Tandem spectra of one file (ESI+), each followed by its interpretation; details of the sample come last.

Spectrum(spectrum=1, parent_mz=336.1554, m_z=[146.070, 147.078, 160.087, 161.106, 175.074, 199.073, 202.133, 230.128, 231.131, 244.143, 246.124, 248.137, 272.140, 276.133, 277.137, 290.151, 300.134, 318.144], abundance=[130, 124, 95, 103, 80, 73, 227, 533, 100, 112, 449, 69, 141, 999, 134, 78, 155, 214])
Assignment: Ion C16H22N3O5+, likely [M+H]+ of C16H21N3O5; structure open. This scan alone may not settle the call. (p = 0.91). It comes off at 239 s.
Peak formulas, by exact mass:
- 318.144: C16H20N3O4+ (H2O lost)
- 300.134: C16H18N3O3+ (2 H2O lost)
- 290.151: C15H20N3O3+ (CH2O2 lost)
- 276.133: C14H18N3O3+ (C2H4O2 lost)
- 272.140: C15H18N3O2+ (CH2O2 + H2O lost)
- 248.137: C13H18N3O2+ (C3H4O3 lost)
- 246.124: C13H16N3O2+ (C3H6O3 lost)
- 244.143: C14H18N3O+ (C2H4O4 lost)
- 230.128: C13H16N3O+
- 202.133: C12H16N3+
- 175.074: C11H11O2+
- 160.087: C9H10N3+
- 147.078: C8H9N3+•
- 146.070: C8H8N3+
Candidates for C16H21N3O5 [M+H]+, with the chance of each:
- Gly-Tyr-Pro, NCC(=O)NC(Cc1ccc(O)cc1)C(=O)N1CCCC1C(=O)O 0.38
- Tyr-Gly-Pro, NC(Cc1ccc(O)cc1)C(=O)NCC(=O)N1CCCC1C(=O)O 0.04
- not listed 0.58

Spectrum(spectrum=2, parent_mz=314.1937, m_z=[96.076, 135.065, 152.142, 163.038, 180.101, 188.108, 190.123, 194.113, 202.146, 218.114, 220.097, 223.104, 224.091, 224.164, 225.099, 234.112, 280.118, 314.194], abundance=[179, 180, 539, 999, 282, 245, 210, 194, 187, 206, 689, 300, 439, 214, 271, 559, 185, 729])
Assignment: Mass differences fit C6H10O5 to 152.142. It comes off at 247 s.

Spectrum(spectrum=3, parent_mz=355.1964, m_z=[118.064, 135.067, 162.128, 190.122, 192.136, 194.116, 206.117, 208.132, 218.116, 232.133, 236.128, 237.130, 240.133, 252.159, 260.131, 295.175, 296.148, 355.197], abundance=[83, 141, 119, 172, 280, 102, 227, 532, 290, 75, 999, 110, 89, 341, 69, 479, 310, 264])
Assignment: Mass differences fit C2H4O2 to 295.175. Small ions: 162.128 C11H16N+. It comes off at 238 s.

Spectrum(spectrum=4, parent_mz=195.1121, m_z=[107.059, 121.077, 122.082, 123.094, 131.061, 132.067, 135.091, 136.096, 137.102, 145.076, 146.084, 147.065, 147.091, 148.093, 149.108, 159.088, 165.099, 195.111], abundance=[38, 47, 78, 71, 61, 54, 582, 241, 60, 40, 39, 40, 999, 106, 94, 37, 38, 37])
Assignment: Ion C10H15N2O2+, likely [M+H]+ of C10H14N2O2; structure open. This scan alone may not settle the call. (p = 0.77). It comes off at 237 s.
Peak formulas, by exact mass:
- 195.111: C10H15N2O2+ (precursor)
- 149.108: C9H13N2+ (CH2O2 lost)
- 147.091: C9H11N2+ (CH4O2 lost)
- 135.091: C8H11N2+ (C2H4O2 lost)
- 131.061: C8H7N2+ (C2H8O2 lost)

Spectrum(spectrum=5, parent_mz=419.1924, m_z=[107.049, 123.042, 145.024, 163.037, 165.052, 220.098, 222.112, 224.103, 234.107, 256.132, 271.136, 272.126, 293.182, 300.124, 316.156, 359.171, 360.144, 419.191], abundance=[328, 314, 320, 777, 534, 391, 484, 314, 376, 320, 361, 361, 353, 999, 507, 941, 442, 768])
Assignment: Mass differences fit C2H4O2 to 359.171. Ranked ion formulas (unconfirmed): C20H27N4O6+ (87% of fragment height). It comes off at 237 s.

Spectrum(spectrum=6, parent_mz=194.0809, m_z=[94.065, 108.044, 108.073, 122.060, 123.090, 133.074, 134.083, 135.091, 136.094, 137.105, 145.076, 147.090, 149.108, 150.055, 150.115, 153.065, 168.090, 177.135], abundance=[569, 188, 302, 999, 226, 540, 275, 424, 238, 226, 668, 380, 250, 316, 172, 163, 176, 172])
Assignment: Ion C10H12NO3+, likely [M+H]+ of C10H11NO3; structure open. Some main peaks are unassigned, so the spectrum may be mixed. It comes off at 250 s.

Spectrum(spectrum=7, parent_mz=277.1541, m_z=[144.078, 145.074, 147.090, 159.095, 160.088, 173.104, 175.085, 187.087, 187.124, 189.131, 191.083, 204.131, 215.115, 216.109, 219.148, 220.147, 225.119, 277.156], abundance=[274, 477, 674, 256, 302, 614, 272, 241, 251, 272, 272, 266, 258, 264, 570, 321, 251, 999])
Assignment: Best ion formula, uncertain: C15H21N2O3+. It comes off at 253 s.

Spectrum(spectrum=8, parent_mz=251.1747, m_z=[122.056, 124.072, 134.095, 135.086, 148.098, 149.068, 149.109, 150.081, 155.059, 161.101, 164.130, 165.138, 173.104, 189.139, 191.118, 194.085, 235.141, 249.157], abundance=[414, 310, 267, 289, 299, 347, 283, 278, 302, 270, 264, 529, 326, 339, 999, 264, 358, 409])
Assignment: Best ion formula, uncertain: C14H23N2O2+. Some main peaks are unassigned, so the spectrum may be mixed. It comes off at 255 s.

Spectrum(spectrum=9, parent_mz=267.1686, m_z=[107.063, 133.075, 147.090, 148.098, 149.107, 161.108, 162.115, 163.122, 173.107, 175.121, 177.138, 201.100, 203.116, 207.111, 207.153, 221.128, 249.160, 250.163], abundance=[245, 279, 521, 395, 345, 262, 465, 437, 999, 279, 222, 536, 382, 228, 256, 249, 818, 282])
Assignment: Best ion formula, uncertain: C14H23N2O3+. This scan alone may not settle the call. (p = 0.53). It comes off at 254 s.
Peak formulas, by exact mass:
- 249.160: C14H21N2O2+ (H2O lost)
- 221.128: C12H17N2O2+ (C2H6O lost)
- 207.111: C11H15N2O2+ (C3H8O lost)
- 203.116: C12H15N2O+ (C2H8O2 lost)
- 201.100: C12H13N2O+ (C2H10O2 lost)
- 177.138: C11H17N2+ (C3H6O3 lost)
- 173.107: C11H13N2+ (C3H10O3 lost)
- 163.122: C10H15N2+
- 162.115: C10H14N2+•
- 161.108: C10H13N2+
- 149.107: C9H13N2+
- 148.098: C9H12N2+•
- 147.090: C9H11N2+
- 133.075: C8H9N2+

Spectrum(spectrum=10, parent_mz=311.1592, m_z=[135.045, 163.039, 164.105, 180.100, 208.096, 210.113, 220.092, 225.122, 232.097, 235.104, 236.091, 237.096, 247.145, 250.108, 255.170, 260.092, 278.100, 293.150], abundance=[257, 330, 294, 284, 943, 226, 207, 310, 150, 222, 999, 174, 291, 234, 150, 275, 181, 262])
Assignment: Mass differences fit H2O to 293.150. Ranked ion formulas (unconfirmed): C15H23N2O5+ (66% of fragment height). The first would be C15H22N2O5 as [M+H]+. If C15H23N2O5+: fragments: 293.150 C15H21N2O4+, 255.170 C13H23N2O3+, 250.108 C13H16NO4+, 247.145 C14H19N2O2+, 236.091 C12H14NO4+, 232.097 C13H14NO3+, 225.122 C11H17N2O3+, 210.113 C11H16NO3+, 208.096 C11H14NO3+, 163.039 C9H7O3+. It comes off at 255 s.

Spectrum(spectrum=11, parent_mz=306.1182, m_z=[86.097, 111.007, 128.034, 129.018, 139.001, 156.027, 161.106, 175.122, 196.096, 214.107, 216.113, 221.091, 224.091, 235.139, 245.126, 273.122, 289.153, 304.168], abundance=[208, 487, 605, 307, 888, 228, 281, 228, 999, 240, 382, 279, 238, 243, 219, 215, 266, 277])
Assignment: Ion C12H20NO8+, likely [M+H]+ of C12H19NO8; structure open. This scan alone may not settle the call. (p = 0.79). It comes off at 240 s.
Peak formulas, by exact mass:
- 224.091: C11H14NO4+ (CH6O4 lost)
- 214.107: C10H16NO4+ (C2H4O4 lost)
- 196.096: C10H14NO3+
- 129.018: C5H5O4+
- 128.034: C5H6NO3+
- 111.007: C5H3O3+
- 86.097: C5H12N+

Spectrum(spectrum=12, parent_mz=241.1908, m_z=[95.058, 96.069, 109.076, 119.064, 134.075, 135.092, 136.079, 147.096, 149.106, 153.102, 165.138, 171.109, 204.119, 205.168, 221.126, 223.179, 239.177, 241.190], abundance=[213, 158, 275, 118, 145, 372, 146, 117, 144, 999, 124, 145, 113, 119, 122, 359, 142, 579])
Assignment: Ion C13H25N2O2+, likely [M+H]+ of C13H24N2O2; structure open. It comes off at 246 s.

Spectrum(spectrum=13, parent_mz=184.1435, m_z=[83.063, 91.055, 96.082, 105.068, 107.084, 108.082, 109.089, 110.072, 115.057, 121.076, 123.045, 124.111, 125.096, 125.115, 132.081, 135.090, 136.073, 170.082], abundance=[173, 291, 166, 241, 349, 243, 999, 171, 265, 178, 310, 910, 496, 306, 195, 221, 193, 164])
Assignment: Not annotated. It comes off at 233 s.

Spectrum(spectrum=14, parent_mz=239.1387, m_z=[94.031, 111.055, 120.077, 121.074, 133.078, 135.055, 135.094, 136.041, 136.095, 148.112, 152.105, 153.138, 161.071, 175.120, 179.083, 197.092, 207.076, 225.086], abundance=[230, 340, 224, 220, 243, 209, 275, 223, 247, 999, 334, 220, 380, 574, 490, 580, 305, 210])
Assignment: Best ion formula, uncertain: C12H19N2O3+. It comes off at 253 s.

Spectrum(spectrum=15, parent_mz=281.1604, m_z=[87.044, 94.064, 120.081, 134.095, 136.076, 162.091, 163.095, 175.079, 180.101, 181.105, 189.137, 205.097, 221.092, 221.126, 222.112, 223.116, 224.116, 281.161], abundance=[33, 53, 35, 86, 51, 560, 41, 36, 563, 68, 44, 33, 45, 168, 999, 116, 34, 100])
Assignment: Ranked ion formulas (unconfirmed): C13H21N4O3+ (88% of fragment height). The first would be C13H20N4O3 as [M+H]+. If C13H21N4O3+: fragments: 222.112 C12H16NO3+, 221.126 C12H17N2O2+, 221.092 C11H13N2O3+, 180.101 C10H14NO2+, 162.091 C10H12NO+, 136.076 C8H10NO+, 94.064 C6H8N+. It comes off at 252 s.

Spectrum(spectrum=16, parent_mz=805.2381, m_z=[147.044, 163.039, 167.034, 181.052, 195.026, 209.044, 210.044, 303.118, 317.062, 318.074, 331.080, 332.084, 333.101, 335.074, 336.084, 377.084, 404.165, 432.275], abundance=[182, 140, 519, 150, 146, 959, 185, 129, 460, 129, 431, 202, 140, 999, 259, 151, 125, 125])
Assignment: Best ion formula, uncertain: C34H45O22+. (p = 0.83). It comes off at 240 s.
Peak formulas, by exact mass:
- 404.165: C18H28O10+•
- 377.084: C18H17O9+
- 336.084: C16H16O8+•
- 335.074: C16H15O8+
- 333.101: C10H21O12+
- 331.080: C17H15O7+
- 318.074: C16H14O7+•
- 303.118: C24H15+
- 209.044: C10H9O5+
- 167.034: C8H7O4+
- 163.039: C9H7O3+
- 147.044: C9H7O2+

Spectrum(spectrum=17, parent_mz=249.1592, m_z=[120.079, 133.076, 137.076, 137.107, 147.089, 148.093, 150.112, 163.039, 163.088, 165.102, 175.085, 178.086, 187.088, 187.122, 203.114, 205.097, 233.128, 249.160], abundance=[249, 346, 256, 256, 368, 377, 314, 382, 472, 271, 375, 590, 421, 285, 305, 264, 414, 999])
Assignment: Best ion formula, uncertain: C14H21N2O2+. Another ion of the same compound would help confirm this. It comes off at 245 s.

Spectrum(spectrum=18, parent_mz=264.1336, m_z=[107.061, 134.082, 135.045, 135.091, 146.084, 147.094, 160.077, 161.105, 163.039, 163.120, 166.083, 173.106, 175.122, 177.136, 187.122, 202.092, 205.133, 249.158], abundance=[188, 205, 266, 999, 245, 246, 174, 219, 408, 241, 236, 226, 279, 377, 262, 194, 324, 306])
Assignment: Mass differences fit C5H7NO3 to 135.091. It comes off at 245 s.

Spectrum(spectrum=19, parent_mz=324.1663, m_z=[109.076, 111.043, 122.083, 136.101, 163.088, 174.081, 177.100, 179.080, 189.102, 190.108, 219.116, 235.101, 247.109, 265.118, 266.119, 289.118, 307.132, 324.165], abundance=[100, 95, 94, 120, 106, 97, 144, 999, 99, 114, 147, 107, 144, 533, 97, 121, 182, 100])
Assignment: Small ions: 109.076 C6H9N2+. Ranked ion formulas (unconfirmed): C14H22N5O4+ (65% of fragment height). It comes off at 235 s.

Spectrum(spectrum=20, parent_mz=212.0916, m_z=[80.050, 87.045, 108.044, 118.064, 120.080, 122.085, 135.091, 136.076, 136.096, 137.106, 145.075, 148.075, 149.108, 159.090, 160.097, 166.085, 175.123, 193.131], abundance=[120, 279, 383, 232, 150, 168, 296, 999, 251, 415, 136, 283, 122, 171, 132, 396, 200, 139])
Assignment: Ion C10H14NO4+, likely [M+H]+ of C10H13NO4; structure open. (p = 0.83). It comes off at 248 s.
Peak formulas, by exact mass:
- 166.085: C9H12NO2+ (CH2O2 lost)
- 148.075: C9H10NO+ (CH2O2 + H2O lost)
- 136.076: C8H10NO+ (C2H4O3 lost)
- 120.080: C8H10N+ (C2H4O4 lost)
- 118.064: C8H8N+ (C2H6O4 lost)
- 108.044: C6H6NO+
- 87.045: C4H7O2+
- 80.050: C5H6N+

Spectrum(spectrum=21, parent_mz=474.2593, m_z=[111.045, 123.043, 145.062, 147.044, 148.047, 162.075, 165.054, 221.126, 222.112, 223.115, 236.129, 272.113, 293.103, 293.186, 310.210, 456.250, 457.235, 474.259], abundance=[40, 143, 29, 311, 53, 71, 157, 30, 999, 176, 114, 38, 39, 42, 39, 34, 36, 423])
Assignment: Likely Di-dihydrocaffeoyl spermidine, O=C(CCc1ccc(O)c(O)c1)NCCCCNCCCNC(=O)CCc1ccc(O)c(O)c1 or a close isomer (C25H35N3O6, [M+H]+). (p = 0.86). It comes off at 255 s.
Peak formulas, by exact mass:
- 474.259: C25H36N3O6+ (precursor)
- 293.186: C16H25N2O3+
- 236.129: C13H18NO3+
- 222.112: C12H16NO3+
- 165.054: C9H9O3+
- 162.075: C6H12NO4+
- 147.044: C9H7O2+
- 123.043: C7H7O2+
- 111.045: C6H7O2+
Candidates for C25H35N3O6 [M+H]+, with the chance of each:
- Di-dihydrocaffeoyl spermidine, O=C(CCc1ccc(O)c(O)c1)NCCCCNCCCNC(=O)CCc1ccc(O)c(O)c1 0.32
- NCCCCN(CCCNC(=O)CCc1ccc(O)c(O)c1)C(=O)CCc1ccc(O)c(O)c1 0.09
- NCCCN(CCCCNC(=O)CCc1ccc(O)c(O)c1)C(=O)CCc1ccc(O)c(O)c1 0.06
- not listed 0.53

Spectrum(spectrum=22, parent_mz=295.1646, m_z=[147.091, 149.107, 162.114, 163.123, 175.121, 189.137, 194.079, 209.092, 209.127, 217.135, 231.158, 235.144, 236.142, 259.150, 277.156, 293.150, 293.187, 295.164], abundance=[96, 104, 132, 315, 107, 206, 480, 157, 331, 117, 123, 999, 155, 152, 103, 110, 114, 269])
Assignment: Best ion formula, uncertain: C15H23N2O4+. (p = 0.58). It comes off at 251 s.
Peak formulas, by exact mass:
- 295.164: C15H23N2O4+ (precursor)
- 277.156: C15H21N2O3+ (H2O lost)
- 235.144: C13H19N2O2+ (C2H4O2 lost)
- 217.135: C13H17N2O+ (C2H6O3 lost)
- 209.127: C11H17N2O2+ (C4H6O2 lost)
- 209.092: C10H13N2O3+ (C5H10O lost)
- 194.079: C10H12NO3+
- 189.137: C12H17N2+
- 163.123: C10H15N2+
- 162.114: C10H14N2+•
- 149.107: C9H13N2+
- 147.091: C9H11N2+

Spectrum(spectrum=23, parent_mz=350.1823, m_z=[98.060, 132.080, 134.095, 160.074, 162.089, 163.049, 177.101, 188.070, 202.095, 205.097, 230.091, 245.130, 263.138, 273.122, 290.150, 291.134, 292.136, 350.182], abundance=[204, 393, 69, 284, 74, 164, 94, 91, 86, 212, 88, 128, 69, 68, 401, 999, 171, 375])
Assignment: Ion C16H24N5O4+, likely [M+H]+ of C16H23N5O4; structure open. (p = 0.81). It comes off at 251 s.
Peak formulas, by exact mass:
- 350.182: C16H24N5O4+ (precursor)
- 291.134: C15H19N2O4+ (CH5N3 lost)
- 290.150: C15H20N3O3+ (CH4N2O lost)
- 273.122: C15H17N2O3+ (CH7N3O lost)
- 263.138: C14H19N2O3+ (C2H5N3O lost)
- 245.130: C14H17N2O2+
- 230.091: C12H12N3O2+
- 205.097: C11H13N2O2+
- 188.070: C11H10NO2+
- 177.101: C10H13N2O+
- 163.049: C8H7N2O2+
- 160.074: C10H10NO+
- 134.095: C9H12N+
- 132.080: C9H10N+
- 98.060: C5H8NO+

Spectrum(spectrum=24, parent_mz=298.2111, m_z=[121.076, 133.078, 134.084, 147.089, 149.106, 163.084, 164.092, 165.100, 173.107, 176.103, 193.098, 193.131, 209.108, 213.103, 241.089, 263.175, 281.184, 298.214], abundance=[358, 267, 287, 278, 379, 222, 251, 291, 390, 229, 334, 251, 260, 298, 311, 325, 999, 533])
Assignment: Mass differences fit NH3 to 281.184. Ranked ion formulas (unconfirmed): C15H28N3O3+ (39% of fragment height). The first would be C15H27N3O3 as [M+H]+. If C15H28N3O3+: fragment formulas: 281.184 C15H25N2O3+, 263.175 C15H23N2O2+, 176.103 C6H14N3O3+, 121.076 C7H9N2+. It comes off at 239 s.

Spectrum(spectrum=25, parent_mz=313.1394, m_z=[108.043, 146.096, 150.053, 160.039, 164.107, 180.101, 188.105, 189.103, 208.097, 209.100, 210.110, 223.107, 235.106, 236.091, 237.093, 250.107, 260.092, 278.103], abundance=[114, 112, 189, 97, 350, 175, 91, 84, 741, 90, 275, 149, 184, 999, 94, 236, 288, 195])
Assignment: Ion C14H21N2O6+, likely [M+H]+ of C14H20N2O6; structure open. (p = 0.74). It comes off at 256 s.
Peak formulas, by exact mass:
- 278.103: C14H16NO5+ (H2O + NH3 lost)
- 260.092: C14H14NO4+ (2 H2O + NH3 lost)
- 250.107: C13H16NO4+ (CH5NO2 lost)
- 236.091: C12H14NO4+ (C2H7NO2 lost)
- 235.106: C12H15N2O3+ (C2H6O3 lost)
- 223.107: C11H15N2O3+ (C3H6O3 lost)
- 208.097: C11H14NO3+
- 180.101: C10H14NO2+
- 164.107: C10H14NO+
- 160.039: C9H6NO2+
- 146.096: C10H12N+
- 108.043: C6H6NO+

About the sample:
Sample origin: Solanum tuberosum
MS platform: maXis Impact
Study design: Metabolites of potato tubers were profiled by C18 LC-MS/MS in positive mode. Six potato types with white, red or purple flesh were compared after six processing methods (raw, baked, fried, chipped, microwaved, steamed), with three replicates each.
Run details: strain: Purple Majesty; flesh color: Purple; material: potato tuber; treatment: Chips; method: C18 reversed-phase, positive polarity, maXis Impact
Study: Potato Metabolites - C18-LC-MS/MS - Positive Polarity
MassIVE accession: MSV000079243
